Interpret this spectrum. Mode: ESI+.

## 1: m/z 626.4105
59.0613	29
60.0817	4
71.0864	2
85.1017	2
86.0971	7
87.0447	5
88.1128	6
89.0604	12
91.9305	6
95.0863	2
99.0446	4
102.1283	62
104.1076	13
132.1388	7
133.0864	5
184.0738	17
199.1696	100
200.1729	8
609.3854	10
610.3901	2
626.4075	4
Small ions: 132.1388 C7H18NO+, 104.1076 C5H14NO+, 102.1283 C6H16N+, 89.0604 C4H9O2+, 88.1128 C5H14N+, 87.0447 C4H7O2+, 86.0971 C5H12N+, 59.0613 C2H7N2+. Formula candidates: C31H56N5O8+, score 0.09. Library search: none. RT = 143 s

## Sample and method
Organism: Homo sapiens
Mass spectrometer: Q-Exactive
Preparation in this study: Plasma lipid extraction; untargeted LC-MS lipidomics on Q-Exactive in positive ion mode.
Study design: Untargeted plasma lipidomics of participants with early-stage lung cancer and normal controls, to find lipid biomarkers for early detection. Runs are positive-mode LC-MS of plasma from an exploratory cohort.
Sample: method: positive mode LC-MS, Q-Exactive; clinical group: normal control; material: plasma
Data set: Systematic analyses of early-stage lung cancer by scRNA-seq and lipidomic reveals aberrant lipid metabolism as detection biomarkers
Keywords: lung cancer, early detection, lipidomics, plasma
